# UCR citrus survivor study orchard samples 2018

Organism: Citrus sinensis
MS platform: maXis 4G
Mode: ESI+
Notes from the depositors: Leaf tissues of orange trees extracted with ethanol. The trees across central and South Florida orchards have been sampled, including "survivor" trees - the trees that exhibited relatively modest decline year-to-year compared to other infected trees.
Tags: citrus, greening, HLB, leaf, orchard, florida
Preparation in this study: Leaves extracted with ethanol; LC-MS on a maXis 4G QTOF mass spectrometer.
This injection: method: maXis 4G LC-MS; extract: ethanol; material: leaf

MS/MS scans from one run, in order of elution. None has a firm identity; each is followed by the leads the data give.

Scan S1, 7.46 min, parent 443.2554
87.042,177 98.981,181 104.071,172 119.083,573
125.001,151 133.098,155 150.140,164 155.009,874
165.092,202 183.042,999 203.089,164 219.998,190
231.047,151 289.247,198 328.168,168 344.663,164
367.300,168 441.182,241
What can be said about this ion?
Small ions: 104.071 C4H10NO2+.

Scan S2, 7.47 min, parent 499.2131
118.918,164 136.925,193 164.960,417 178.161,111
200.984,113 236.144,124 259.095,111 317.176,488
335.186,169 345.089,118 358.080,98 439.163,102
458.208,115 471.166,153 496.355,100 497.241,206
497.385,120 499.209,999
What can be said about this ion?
Best ion formula, uncertain: C23H37N2O6P2+. A better scan would help confirm this.

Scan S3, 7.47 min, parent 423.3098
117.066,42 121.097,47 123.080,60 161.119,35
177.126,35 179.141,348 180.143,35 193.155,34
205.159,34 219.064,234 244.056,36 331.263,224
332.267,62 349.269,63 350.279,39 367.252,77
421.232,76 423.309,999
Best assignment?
Peaks explained: 331.263 C22H35O2+, 179.141 C12H19O+, 123.080 C8H11O+. Best ion formula, uncertain: C25H43O5+.

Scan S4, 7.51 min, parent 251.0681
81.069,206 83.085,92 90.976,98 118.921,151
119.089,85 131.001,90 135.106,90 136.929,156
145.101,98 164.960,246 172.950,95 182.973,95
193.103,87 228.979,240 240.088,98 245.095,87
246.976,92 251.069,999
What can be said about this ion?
Small ions: 83.085 C6H11+, 81.069 C6H9+.

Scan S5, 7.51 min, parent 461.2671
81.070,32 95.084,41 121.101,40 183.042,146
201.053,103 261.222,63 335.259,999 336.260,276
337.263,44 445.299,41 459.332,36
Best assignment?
Ion formula C23H42O7P+; adduct and structure open. A better scan would help confirm this.

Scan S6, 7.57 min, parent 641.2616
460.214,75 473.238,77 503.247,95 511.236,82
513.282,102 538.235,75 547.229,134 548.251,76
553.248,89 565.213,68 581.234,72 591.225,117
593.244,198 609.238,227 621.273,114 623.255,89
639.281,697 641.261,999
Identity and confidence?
Best ion formula, uncertain: C35H37N4O8+. A better scan would help confirm this.

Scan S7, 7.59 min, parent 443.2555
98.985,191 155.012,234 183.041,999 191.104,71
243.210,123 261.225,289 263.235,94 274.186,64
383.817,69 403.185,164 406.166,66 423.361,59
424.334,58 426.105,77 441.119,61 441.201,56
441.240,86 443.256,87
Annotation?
Best ion formula, uncertain: C23H40O6P+. Another ion of the same compound would help confirm this.

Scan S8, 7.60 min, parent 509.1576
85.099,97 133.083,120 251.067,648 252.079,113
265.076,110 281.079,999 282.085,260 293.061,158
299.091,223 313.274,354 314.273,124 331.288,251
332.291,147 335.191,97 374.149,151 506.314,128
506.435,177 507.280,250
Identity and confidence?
Unknown.

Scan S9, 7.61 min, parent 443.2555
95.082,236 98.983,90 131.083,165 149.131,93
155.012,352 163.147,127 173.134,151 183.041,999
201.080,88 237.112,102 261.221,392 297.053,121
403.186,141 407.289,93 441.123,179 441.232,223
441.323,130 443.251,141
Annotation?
Best ion formula, uncertain: C23H40O6P+. Another ion of the same compound would help confirm this.

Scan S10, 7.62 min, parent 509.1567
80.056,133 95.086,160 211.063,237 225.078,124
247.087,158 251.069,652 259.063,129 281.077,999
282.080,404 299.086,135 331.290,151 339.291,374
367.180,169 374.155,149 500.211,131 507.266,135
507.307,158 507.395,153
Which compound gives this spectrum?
Small ions: 95.086 C7H11+.

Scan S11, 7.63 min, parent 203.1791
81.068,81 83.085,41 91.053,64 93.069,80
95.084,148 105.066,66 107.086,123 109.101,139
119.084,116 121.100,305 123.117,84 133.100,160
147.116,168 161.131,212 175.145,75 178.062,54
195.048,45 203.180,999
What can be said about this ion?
Formula candidates: C15H23+ 0.82. If C15H23+: assigned ions: 161.131 C12H17+, 121.100 C9H13+. Precursor loses C3H6 to 161.131, C4H8 to 147.116.

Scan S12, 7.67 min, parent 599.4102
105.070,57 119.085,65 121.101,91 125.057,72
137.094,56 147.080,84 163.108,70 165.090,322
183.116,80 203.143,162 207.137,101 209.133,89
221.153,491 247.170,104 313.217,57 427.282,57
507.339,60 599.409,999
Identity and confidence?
Peaks explained: 221.153 C14H21O2+, 207.137 C13H19O2+, 203.143 C14H19O+, 165.090 C10H13O2+. Best ion formula, uncertain: C40H55O4+. Likely class: Prenol lipids.

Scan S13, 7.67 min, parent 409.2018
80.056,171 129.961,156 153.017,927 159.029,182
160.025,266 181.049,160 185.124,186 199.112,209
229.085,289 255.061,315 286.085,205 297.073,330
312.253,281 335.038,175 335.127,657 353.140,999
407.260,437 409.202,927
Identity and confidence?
Best ion formula, uncertain: C25H29O5+. A better scan would help confirm this.

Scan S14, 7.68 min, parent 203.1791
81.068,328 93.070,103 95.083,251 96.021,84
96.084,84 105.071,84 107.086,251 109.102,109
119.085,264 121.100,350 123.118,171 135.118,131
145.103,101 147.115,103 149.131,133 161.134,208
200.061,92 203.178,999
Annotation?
Peaks explained: 121.100 C9H13+, 119.085 C9H11+, 107.086 C8H11+, 93.070 C7H9+. Ion formula C15H23+; adduct and structure open.

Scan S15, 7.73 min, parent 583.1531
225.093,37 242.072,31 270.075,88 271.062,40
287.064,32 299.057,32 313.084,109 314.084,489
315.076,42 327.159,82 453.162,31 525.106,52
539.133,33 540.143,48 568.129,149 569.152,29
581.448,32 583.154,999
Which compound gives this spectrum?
Formula candidates: C26H28N2NaO12+ 0.18.

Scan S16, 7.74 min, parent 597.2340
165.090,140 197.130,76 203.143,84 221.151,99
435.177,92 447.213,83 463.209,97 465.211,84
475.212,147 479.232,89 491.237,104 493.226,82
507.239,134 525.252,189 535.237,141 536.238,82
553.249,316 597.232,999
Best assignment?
Not annotated.

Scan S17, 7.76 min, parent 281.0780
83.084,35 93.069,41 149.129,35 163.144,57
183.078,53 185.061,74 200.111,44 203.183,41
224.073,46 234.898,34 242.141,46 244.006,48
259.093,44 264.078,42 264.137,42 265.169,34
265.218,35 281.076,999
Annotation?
Best ion formula, uncertain: C15H14NaO4+. A better scan would help confirm this.

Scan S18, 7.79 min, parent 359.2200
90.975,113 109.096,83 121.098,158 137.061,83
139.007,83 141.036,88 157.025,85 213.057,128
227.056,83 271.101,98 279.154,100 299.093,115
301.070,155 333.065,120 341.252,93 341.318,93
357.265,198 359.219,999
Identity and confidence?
Best ion formula, uncertain: C20H32NaO4+. A better scan would help confirm this.

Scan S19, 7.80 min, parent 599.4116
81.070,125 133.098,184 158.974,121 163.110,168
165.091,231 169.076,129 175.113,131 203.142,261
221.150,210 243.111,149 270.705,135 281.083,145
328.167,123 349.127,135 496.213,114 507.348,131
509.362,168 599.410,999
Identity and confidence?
Best ion formula, uncertain: C40H55O4+. A better scan would help confirm this.

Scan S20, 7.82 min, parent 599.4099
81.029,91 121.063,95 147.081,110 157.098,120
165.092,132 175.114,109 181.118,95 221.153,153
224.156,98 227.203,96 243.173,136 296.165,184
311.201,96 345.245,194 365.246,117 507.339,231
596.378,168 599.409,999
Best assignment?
Best ion formula, uncertain: C40H55O4+. A better scan would help confirm this.

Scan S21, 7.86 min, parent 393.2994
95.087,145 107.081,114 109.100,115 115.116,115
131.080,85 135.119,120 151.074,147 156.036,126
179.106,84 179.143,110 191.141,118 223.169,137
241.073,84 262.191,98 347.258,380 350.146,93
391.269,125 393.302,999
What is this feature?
Precursor loses C2H6O to 347.258. Small ions: 109.100 C8H13+.

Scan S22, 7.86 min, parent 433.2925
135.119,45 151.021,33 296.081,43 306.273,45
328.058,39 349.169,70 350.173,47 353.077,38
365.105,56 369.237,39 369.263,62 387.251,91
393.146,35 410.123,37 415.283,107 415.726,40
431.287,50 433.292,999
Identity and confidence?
Best ion formula, uncertain: C26H41O5+. A better scan would help confirm this.

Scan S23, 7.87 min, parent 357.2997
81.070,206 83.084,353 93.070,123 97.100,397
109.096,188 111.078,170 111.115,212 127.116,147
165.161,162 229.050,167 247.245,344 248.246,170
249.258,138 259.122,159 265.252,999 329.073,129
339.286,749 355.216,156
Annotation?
Ion formula C21H41O4+; adduct and structure open.

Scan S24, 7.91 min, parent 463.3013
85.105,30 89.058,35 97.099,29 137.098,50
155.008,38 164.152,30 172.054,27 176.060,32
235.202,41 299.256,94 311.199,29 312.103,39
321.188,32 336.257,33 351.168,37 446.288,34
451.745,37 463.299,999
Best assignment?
Best ion formula, uncertain: C25H44NaO6+. A better scan would help confirm this.

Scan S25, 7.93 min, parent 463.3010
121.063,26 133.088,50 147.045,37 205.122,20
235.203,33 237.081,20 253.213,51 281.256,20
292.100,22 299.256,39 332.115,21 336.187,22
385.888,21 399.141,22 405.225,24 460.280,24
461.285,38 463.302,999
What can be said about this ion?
Best ion formula, uncertain: C25H44NaO6+. A better scan would help confirm this.
